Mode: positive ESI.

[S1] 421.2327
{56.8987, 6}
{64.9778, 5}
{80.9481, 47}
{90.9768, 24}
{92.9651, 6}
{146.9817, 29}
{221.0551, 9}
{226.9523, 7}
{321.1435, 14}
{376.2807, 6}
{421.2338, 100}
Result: Ion formula C18H39NaO7P+; adduct and structure open. It comes off at 533 s.

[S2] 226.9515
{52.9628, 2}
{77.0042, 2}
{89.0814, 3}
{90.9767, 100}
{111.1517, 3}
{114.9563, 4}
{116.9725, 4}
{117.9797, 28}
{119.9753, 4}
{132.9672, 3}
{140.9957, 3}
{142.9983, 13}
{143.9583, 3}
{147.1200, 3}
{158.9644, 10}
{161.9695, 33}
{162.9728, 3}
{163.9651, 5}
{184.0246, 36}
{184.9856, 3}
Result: Reads as inorganic or metal-containing ion. It comes off at 537 s.

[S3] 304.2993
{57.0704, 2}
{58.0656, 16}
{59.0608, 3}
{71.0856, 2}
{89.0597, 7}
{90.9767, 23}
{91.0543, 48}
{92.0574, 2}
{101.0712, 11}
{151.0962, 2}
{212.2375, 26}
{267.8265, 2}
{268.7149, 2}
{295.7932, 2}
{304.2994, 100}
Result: Benzododecinium, CCCCCCCCCCCC[N+](C)(C)Cc1ccccc1 or a close isomer (C21H38N, [M]+). Likely class: Benzene and substituted derivatives. This scan alone may not settle the call. It comes off at 540 s.
Possible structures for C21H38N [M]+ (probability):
  Benzododecinium, CCCCCCCCCCCC[N+](C)(C)Cc1ccccc1 91%
  none of these 9%
Peak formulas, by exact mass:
  57.0704 = C4H9+
  58.0656 = C3H8N+
  71.0856 = C5H11+
  91.0543 = C7H7+
  212.2375 = C14H30N+
  304.2994 = C21H38N+ precursor

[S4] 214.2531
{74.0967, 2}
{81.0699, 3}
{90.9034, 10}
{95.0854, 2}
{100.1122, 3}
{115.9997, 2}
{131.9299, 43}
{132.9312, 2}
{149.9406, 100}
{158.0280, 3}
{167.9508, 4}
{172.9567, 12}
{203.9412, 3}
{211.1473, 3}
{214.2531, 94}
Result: Ion formula probably C14H32N+. Much of the strong signal is not assigned to this ion. It comes off at 545 s.

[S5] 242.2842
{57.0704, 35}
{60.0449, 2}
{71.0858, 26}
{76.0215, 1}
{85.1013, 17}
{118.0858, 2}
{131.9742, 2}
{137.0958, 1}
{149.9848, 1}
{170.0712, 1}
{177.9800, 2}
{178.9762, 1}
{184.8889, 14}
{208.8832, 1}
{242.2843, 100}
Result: Ion formula C16H36N+; adduct and structure open. Likely class: Organonitrogen compounds. This scan alone may not settle the call. It comes off at 545 s.
Peak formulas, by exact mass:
  57.0704 = C4H9+
  71.0858 = C5H11+
  85.1013 = C6H13+
  242.2843 = C16H36N+ precursor

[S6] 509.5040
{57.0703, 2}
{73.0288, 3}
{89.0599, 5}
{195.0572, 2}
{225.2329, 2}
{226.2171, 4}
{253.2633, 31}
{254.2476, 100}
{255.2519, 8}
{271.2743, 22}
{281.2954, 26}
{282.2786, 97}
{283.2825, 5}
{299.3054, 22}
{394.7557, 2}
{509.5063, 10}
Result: Likely N-[2-(tetradecanoylamino)ethyl]hexadecanamide, CCCCCCCCCCCCCCCC(=O)NCCNC(=O)CCCCCCCCCCCCC or a close isomer (C32H64N2O2, [M+H]+). It comes off at 577 s.
Possible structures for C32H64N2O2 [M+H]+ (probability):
  N-[2-(tetradecanoylamino)ethyl]hexadecanamide, CCCCCCCCCCCCCCCC(=O)NCCNC(=O)CCCCCCCCCCCCC 78%
  none of these 22%
Peak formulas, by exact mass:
  253.2633 = C16H33N2+
  254.2476 = C16H32NO+
  271.2743 = C16H35N2O+
  281.2954 = C18H37N2+
  282.2786 = C18H36NO+
  299.3054 = C18H39N2O+
  509.5063 = C32H65N2O2+ precursor

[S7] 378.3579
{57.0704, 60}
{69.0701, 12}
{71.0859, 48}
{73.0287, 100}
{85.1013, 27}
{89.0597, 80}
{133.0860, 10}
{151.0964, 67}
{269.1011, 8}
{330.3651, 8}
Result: Tentatively 2-[2-(2-pentadecoxyethoxy)ethoxy]ethanol, CCCCCCCCCCCCCCCOCCOCCOCCO or a related isomer (C21H44O4, [M+NH4]+). Likely class: Organooxygen compounds. It comes off at 577 s.
Possible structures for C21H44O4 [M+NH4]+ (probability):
  2-[2-(2-pentadecoxyethoxy)ethoxy]ethanol, CCCCCCCCCCCCCCCOCCOCCOCCO 59%
  none of these 41%
Peak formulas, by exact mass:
  57.0704 = C4H9+
  69.0701 = C5H9+
  71.0859 = C5H11+
  73.0287 = C3H5O2+
  85.1013 = C6H13+
  151.0964 = C6H15O4+

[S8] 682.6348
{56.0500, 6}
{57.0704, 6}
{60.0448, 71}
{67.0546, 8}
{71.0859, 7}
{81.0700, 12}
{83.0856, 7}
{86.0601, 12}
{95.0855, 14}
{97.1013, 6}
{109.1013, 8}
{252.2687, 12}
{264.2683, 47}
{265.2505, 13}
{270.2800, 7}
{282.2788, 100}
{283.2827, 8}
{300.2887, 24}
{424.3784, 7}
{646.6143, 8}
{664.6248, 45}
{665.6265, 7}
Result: Tentatively the lipid Cer 42:1;O4 (C42H83NO5, [M+H]+). It comes off at 578 s.
Peak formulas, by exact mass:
  56.0500 = C3H6N+
  57.0704 = C4H9+
  60.0448 = C2H6NO+
  67.0546 = C5H7+
  71.0859 = C5H11+
  81.0700 = C6H9+
  83.0856 = C6H11+
  86.0601 = C4H8NO+
  95.0855 = C7H11+
  97.1013 = C7H13+
  109.1013 = C8H13+
  252.2687 = C17H34N+
  264.2683 = C18H34N+
  270.2800 = C17H36NO+
  282.2788 = C18H36NO+
  424.3784 = C26H50NO3+
  646.6143 = C42H80NO3+
  664.6248 = C42H82NO4+

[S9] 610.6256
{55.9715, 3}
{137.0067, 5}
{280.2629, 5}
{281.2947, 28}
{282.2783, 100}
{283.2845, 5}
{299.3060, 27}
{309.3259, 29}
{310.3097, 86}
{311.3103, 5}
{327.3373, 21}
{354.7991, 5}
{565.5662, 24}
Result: Ion formula probably C38H80N3O2+. This ion alone may not settle the call. It comes off at 580 s.
Peak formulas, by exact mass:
  280.2629 = C18H34NO+
  281.2947 = C18H37N2+
  299.3060 = C18H39N2O+
  309.3259 = C20H41N2+
  310.3097 = C20H40NO+
  327.3373 = C20H43N2O+
  565.5662 = C36H73N2O2+

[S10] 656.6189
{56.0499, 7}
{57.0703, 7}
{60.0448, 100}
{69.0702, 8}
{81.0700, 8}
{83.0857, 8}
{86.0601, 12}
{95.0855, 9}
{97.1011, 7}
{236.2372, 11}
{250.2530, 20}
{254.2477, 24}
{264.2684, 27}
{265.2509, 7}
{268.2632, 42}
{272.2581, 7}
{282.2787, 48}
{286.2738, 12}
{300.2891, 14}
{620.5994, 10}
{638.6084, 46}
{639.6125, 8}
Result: Tentatively the lipid Cer 40:0;O4 (C40H81NO5, [M+H]+). It comes off at 581 s.
Peak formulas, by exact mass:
  56.0499 = C3H6N+
  57.0703 = C4H9+
  60.0448 = C2H6NO+
  69.0702 = C5H9+
  81.0700 = C6H9+
  83.0857 = C6H11+
  86.0601 = C4H8NO+
  95.0855 = C7H11+
  97.1011 = C7H13+
  236.2372 = C16H30N+
  250.2530 = C17H32N+
  254.2477 = C16H32NO+
  264.2684 = C18H34N+
  268.2632 = C17H34NO+
  272.2581 = C16H34NO2+
  282.2787 = C18H36NO+
  286.2738 = C17H36NO2+
  300.2891 = C18H38NO2+
  620.5994 = C40H78NO3+
  638.6084 = C40H80NO4+

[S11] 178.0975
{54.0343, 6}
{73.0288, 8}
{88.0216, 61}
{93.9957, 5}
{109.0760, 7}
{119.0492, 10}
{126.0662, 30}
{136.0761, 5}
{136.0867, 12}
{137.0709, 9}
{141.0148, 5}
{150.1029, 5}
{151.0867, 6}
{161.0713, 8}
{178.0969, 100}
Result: Ion formula probably C9H12N3O+. It comes off at 581 s.
Peak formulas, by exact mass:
  54.0343 = C3H4N+
  109.0760 = C6H9N2+
  119.0492 = C8H7O+
  126.0662 = C5H8N3O+
  136.0761 = C8H10NO+
  136.0867 = C7H10N3+
  137.0709 = C7H9N2O+
  150.1029 = C8H12N3+
  151.0867 = C8H11N2O+
  161.0713 = C9H9N2O+
  178.0969 = C9H12N3O+ precursor

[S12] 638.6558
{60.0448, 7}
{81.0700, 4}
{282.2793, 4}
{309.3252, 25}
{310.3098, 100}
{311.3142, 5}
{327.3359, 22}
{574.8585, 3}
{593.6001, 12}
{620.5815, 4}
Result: Losses from the precursor: C2H7N to 593.6001. By mass alone: 60.0448 C2H6NO+. Candidate ion formulas, none certain: C40H84N3O2+ (score 0.21, explains 56%). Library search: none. It comes off at 582 s.

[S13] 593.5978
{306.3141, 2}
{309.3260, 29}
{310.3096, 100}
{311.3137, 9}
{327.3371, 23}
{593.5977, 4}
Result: Tentatively CCCCCCCCCCCCCCCCCC(=O)NCCNC(=O)CCCCCCCCCCCCCCCCC or a related isomer (C38H76N2O2, [M+H]+). It comes off at 583 s.
Possible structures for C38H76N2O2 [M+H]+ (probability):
  CCCCCCCCCCCCCCCCCC(=O)NCCNC(=O)CCCCCCCCCCCCCCCCC 50%
  none of these 50%
Peak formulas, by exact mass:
  309.3260 = C20H41N2+
  310.3096 = C20H40NO+
  327.3371 = C20H43N2O+
  593.5977 = C38H77N2O2+ precursor

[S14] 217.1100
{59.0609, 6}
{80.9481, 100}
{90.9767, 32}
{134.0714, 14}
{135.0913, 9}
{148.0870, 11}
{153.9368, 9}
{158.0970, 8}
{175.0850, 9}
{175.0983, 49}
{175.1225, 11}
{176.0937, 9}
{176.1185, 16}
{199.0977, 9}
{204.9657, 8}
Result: By mass alone: 158.0970 C11H12N+, 148.0870 C8H10N3+, 134.0714 C7H8N3+, 59.0609 C2H7N2+. Formula: undetermined. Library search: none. It comes off at 587 s.

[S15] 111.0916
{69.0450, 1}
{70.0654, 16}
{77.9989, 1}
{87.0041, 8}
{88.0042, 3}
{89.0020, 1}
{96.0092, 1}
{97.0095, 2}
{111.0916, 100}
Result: Ion formula probably C6H11N2+. May be an in-source fragment. It comes off at 589 s.
Peak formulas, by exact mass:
  69.0450 = C3H5N2+
  70.0654 = C4H8N+
  111.0916 = C6H11N2+ precursor

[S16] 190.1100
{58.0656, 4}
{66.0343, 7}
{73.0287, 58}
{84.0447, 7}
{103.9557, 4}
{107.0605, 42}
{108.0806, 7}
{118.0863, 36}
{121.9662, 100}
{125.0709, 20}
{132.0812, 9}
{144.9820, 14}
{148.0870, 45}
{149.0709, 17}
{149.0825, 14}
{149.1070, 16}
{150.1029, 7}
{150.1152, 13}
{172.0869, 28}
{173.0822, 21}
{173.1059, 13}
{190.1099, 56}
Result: By mass alone: 173.0822 C9H9N4+, 149.1070 C9H13N2+, 149.0825 C7H9N4+, 148.0870 C8H10N3+, 132.0812 C9H10N+, 125.0709 C6H9N2O+, 107.0605 C6H7N2+. Formula: undetermined. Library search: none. It comes off at 589 s.

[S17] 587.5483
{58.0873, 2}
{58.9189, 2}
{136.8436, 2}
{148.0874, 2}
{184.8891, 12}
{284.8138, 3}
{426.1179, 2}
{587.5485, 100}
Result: Ion formula C36H72N2NaO2+; adduct and structure open. This ion alone may not settle the call. It comes off at 592 s.

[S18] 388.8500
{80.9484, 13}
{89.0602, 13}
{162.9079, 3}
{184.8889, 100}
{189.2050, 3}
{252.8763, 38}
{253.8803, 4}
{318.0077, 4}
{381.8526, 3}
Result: Reads as inorganic or metal-containing ion. It comes off at 592 s.

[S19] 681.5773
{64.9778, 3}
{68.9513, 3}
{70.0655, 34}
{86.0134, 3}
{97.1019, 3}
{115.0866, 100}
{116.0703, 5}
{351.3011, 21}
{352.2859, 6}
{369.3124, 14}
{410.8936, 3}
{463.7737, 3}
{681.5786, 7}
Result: Tentatively CCCCCCCCCCCCCC(CC(=O)NC(CCCN)C(=O)O)OC(=O)CC(O)CCCCCCCC1CC1CCCCCC or a related isomer (C40H76N2O6, [M+H]+). Likely class: Carboxylic acids and derivatives. It comes off at 595 s.
Possible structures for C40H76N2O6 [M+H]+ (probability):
  CCCCCCCCCCCCCC(CC(=O)NC(CCCN)C(=O)O)OC(=O)C(O)CCCCCCCCC1CC1CCCCCC 30%
  CCCCCCCCCCCCCC(CC(=O)NC(CCCN)C(=O)O)OC(=O)CC(O)CCCCCCCC1CC1CCCCCC 30%
  none of these 40%
Peak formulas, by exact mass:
  70.0655 = C4H8N+
  115.0866 = C5H11N2O+
  116.0703 = C5H10NO2+
  351.3011 = C21H39N2O2+
  352.2859 = C21H38NO3+
  369.3124 = C21H41N2O3+
  681.5786 = C40H77N2O6+ precursor

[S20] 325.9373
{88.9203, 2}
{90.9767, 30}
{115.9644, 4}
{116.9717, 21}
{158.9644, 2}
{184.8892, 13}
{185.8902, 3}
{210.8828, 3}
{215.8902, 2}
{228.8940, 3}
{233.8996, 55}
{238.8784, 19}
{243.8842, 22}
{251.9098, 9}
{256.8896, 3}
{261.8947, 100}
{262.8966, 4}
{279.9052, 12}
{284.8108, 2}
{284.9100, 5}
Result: Reads as inorganic or metal-containing ion. It comes off at 595 s.

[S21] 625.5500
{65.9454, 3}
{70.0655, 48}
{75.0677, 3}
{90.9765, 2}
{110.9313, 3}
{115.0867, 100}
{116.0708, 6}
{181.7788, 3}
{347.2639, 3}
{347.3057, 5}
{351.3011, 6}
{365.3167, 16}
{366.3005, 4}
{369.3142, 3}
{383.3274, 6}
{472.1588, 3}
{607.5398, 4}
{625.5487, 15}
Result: Ion C37H73N2O5+, likely [M+H]+ of C37H72N2O5; structure open. Likely class: Carboxylic acids and derivatives. It comes off at 599 s.
Possible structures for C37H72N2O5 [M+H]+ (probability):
  Ornithine-containing lipid, CC(C)CCCCCCCCCCCC(=O)OC(CCCCCCCCCCCC(C)C)CC(=O)NC(CCCN)C(=O)O 19%
  CCCCCCCCCCCCCCC(CC(=O)NC(CCCN)C(=O)O)OC(=O)CCCCCCCCCCCC(C)C (in silico) 5%
  none of these 76%
Peak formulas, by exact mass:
  70.0655 = C4H8N+
  115.0867 = C5H11N2O+
  116.0708 = C5H10NO2+
  351.3011 = C21H39N2O2+
  365.3167 = C22H41N2O2+
  366.3005 = C22H40NO3+
  383.3274 = C22H43N2O3+
  625.5487 = C37H73N2O5+ precursor

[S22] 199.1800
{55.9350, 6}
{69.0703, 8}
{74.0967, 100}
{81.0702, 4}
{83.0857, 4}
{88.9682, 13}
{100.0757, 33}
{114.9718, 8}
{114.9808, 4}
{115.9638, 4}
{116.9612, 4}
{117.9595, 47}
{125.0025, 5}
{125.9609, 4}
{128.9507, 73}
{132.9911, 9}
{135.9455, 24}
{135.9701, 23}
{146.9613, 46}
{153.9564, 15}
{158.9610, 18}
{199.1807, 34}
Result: Ion C11H23N2O+, likely [M+H]+ of C11H22N2O; structure open. Much of the strong signal is not assigned to this ion. It comes off at 601 s.

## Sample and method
MS platform: Q Exactive
Study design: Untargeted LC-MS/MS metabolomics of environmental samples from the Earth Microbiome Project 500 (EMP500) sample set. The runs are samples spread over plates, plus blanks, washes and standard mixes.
Run type: blank
Method: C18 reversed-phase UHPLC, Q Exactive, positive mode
Data set: EMP 500 Metabolomics
MassIVE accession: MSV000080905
